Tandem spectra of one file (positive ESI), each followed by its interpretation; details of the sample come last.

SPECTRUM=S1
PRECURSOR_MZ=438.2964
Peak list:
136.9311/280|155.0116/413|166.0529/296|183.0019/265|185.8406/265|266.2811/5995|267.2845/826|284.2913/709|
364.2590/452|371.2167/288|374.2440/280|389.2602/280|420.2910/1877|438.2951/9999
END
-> Ion formula C21H45NO6P+; adduct and structure open. It comes off at 8.6 min.

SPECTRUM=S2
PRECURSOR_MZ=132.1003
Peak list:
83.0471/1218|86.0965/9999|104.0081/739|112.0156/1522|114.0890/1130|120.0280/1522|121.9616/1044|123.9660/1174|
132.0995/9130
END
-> Mass differences fit H2O to 114.0890. It comes off at 8.1 min.

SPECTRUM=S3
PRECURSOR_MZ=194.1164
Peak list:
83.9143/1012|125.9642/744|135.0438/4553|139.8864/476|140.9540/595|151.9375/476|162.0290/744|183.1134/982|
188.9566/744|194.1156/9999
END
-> Ion formula C11H16NO2+; adduct and structure open. This scan alone may not settle the call. It comes off at 8.3 min.

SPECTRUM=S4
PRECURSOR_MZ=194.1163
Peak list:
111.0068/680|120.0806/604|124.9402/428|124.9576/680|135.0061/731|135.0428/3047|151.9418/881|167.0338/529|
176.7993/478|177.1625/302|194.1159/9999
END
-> Tentative composition C11H16NO2+. This scan alone may not settle the call. It comes off at 8.4 min.

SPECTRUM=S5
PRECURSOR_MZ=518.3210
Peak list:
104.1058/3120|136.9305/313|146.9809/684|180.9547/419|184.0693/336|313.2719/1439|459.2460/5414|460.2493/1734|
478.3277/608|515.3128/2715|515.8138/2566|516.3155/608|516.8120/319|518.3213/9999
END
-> Likely the lipid LPC 16:0 (C24H50NO7P, [M+Na]+). Estimated probability 0.87. It comes off at 8.4 min.
Peak assignments: 104.1058 = C5H14NO+ | 146.9809 = C2H5NaO4P+ | 313.2719 = C19H37O3+ | 459.2460 = C21H41NaO7P+ (C3H9N lost) | 518.3213 = precursor

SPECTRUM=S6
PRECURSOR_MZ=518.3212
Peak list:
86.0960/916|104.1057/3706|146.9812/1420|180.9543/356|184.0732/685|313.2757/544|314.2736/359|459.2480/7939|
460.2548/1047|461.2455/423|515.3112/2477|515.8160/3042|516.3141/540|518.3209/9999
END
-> Likely the lipid LPC 16:0 (C24H50NO7P, [M+Na]+). Estimated probability 0.88. It comes off at 8.4 min.
Peak assignments: 86.0960 = C5H12N+ | 104.1057 = C5H14NO+ | 146.9812 = C2H5NaO4P+ | 459.2480 = C21H41NaO7P+ (C3H9N lost)

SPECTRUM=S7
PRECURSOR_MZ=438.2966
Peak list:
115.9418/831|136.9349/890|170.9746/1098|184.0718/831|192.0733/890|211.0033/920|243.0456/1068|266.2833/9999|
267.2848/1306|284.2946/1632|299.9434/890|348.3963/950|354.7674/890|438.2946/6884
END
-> Tentative composition C21H45NO6P+. Estimated probability 0.81. It comes off at 8.6 min.
Peak assignments: 184.0718 = C5H15NO4P+ | 266.2833 = C18H36N+ (C3H9O6P lost) | 284.2946 = C18H38NO+ (C3H7O5P lost) | 438.2946 = precursor

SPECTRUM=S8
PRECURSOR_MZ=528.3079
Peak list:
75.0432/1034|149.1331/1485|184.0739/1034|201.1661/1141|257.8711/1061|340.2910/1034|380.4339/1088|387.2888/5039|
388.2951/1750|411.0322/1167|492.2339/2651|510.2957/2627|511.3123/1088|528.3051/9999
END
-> Tentative composition C27H47NO7P+. It comes off at 8.4 min.

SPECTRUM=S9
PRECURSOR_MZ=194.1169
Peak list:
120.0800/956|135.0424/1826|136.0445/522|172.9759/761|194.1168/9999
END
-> Tentative composition C11H16NO2+. This scan alone may not settle the call. It comes off at 8.4 min.

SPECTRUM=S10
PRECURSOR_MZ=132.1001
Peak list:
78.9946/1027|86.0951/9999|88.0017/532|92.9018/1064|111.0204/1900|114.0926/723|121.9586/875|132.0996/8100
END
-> Mass differences fit CH2O2 to 86.0951. It comes off at 8.1 min.

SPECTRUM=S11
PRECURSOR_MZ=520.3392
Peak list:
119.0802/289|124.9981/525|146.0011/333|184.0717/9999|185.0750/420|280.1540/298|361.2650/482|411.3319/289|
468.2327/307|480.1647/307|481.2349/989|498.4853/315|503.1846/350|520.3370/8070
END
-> Tentatively the lipid LPC 18:2 (C26H50NO7P, [M+H]+). Estimated probability 0.58. It comes off at 8.0 min.
Peak assignments: 184.0717 = C5H15NO4P+ | 520.3370 = precursor

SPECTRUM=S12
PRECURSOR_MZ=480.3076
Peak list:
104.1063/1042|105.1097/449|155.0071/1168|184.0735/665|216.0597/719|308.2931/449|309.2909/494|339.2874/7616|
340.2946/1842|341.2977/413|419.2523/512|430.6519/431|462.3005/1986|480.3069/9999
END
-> Ion formula C23H47NO7P+; adduct and structure open. This scan alone may not settle the call. Estimated probability 0.96. It comes off at 8.6 min.
Peak assignments: 104.1063 = C5H14NO+ | 184.0735 = C5H15NO4P+ | 308.2931 = C20H38NO+ (C3H9O6P lost) | 339.2874 = C21H39O3+ (C2H8NO4P lost) | 419.2523 = C21H40O6P+ (C2H7NO lost) | 480.3069 = precursor

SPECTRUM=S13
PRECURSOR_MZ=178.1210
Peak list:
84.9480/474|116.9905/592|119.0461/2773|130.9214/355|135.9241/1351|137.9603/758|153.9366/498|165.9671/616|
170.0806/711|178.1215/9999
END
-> Tentative composition C11H16NO+. This scan alone may not settle the call. It comes off at 8.6 min.

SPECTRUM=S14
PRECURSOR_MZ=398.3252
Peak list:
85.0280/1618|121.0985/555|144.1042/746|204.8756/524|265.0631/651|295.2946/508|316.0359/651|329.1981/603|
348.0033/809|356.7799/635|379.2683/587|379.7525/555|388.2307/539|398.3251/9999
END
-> Tentative composition C23H44NO4+. It comes off at 8.3 min.

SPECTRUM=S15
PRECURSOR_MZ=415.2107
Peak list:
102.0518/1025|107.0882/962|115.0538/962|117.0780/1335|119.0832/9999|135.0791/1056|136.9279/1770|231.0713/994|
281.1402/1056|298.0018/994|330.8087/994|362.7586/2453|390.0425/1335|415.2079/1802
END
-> Tentative composition C24H31O6+. Some main peaks are unassigned, so the spectrum may be mixed. It comes off at 8.0 min.

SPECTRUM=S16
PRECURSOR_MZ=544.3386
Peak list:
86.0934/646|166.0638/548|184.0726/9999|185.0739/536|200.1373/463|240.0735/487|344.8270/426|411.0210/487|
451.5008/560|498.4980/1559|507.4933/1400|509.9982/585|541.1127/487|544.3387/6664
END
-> Tentatively the lipid LPC 20:4 (C28H50NO7P, [M+H]+). Estimated probability 0.58. It comes off at 8.1 min.
Peak assignments: 166.0638 = C12H8N+ | 184.0726 = C5H15NO4P+ | 544.3387 = precursor

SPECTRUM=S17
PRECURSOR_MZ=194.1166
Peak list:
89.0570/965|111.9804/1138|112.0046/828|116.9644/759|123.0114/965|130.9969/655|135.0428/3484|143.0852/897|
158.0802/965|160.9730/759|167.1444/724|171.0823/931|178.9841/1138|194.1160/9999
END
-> Tentative composition C11H16NO2+. This scan alone may not settle the call. It comes off at 8.1 min.

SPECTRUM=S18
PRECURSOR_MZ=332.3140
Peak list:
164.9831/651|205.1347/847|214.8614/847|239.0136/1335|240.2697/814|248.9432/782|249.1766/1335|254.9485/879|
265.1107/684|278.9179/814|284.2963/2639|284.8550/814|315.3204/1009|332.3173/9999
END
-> Ion formula C19H42NO3+; adduct and structure open. This scan alone may not settle the call. It comes off at 8.1 min.

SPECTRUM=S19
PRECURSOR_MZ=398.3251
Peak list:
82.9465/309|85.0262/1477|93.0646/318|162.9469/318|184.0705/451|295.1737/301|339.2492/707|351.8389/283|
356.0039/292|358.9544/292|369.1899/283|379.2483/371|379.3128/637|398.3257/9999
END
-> Mass differences fit C3H9N to 339.2492. It comes off at 8.2 min.

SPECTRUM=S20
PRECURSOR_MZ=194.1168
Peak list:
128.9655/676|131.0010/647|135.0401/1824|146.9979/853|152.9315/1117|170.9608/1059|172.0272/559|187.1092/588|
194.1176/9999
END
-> Tentative composition C11H16NO2+. This scan alone may not settle the call. It comes off at 8.1 min.

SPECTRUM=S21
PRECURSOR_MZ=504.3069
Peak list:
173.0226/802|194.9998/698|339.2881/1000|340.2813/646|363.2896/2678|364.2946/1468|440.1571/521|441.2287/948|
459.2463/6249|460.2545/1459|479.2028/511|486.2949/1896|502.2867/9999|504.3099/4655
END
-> Tentative composition C25H47NO7P+. This scan alone may not settle the call. Estimated probability 0.82. It comes off at 8.6 min.
Peak assignments: 339.2881 = C21H39O3+ (C4H8NO4P lost) | 340.2813 = C20H38NO3+ (C5H9O4P lost) | 363.2896 = C23H39O3+ (C2H8NO4P lost) | 364.2946 = C19H43NO3P+ (C6H4O4 lost) | 459.2463 = C23H40O7P+ (C2H7N lost) | 460.2545 = C23H41O7P+• | 486.2949 = C25H45NO6P+ (H2O lost) | 504.3099 = precursor

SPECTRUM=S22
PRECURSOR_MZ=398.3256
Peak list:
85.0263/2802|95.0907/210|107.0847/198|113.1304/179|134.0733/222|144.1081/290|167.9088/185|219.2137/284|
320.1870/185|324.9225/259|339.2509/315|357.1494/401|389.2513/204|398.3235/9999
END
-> Ion formula C23H44NO4+; adduct and structure open. It comes off at 8.2 min.

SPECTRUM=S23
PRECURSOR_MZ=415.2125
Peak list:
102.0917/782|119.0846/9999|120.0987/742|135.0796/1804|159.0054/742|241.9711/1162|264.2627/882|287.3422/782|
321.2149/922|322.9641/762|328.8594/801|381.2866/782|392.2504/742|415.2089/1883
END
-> Likely formula C24H30O6 ([M+H]+, ion C24H31O6+). This scan alone may not settle the call. Estimated probability 0.74. It comes off at 8.1 min.
Peak assignments: 119.0846 = C9H11+ | 135.0796 = C9H11O+ | 415.2089 = precursor

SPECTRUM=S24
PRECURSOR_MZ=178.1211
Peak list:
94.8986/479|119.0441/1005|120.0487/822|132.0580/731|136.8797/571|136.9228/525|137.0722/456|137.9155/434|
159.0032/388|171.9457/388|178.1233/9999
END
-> Tentative composition C11H16NO+. This scan alone may not settle the call. It comes off at 8.5 min.

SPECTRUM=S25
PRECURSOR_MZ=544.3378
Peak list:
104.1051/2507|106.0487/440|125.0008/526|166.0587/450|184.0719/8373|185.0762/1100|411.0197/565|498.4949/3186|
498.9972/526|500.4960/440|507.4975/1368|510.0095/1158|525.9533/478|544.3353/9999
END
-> Likely formula C28H50NO7P ([M+H]+, ion C28H51NO7P+). It comes off at 8.2 min.

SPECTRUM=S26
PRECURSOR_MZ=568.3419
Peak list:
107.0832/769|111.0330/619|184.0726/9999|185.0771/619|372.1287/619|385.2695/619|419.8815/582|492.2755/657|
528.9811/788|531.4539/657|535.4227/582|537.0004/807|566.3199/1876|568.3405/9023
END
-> Tentatively the lipid LPC 22:6 (C30H50NO7P, [M+H]+). Estimated probability 0.58. It comes off at 8.1 min.
Peak assignments: 184.0726 = C5H15NO4P+ | 385.2695 = C18H42O6P+ (C12H9NO lost) | 568.3405 = precursor

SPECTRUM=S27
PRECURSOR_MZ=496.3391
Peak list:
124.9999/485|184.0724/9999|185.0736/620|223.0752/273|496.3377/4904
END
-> Ion formula C24H51NO7P+; adduct and structure open. Likely class: Glycerophospholipids. This scan alone may not settle the call. Estimated probability 0.93. It comes off at 8.3 min.
Peak assignments: 124.9999 = C2H6O4P+ | 184.0724 = C5H15NO4P+ | 496.3377 = precursor

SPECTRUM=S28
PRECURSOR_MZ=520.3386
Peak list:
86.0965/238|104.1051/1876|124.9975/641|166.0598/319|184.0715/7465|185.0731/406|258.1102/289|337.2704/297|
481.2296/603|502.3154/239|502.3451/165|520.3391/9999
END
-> Likely formula C26H50NO7P ([M+H]+, ion C26H51NO7P+). Likely class: Glycerophospholipids. This scan alone may not settle the call. Estimated probability 0.90. It comes off at 8.2 min.
Peak assignments: 184.0715 = C5H15NO4P+ | 520.3391 = precursor

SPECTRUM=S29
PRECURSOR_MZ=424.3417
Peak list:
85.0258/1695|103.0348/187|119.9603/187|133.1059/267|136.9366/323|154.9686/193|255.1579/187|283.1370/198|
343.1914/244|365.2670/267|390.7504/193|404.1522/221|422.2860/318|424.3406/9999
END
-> Tentative composition C25H46NO4+. It comes off at 8.5 min.

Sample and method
Source: Mus musculus
MS platform: Bruker impact HD (Q-TOF)
Study design: Maternal and fetal metabolites of pregnant mice at embryonic day 16.5 were profiled by LC-MS.
Time: embryonic day 16.5
Title: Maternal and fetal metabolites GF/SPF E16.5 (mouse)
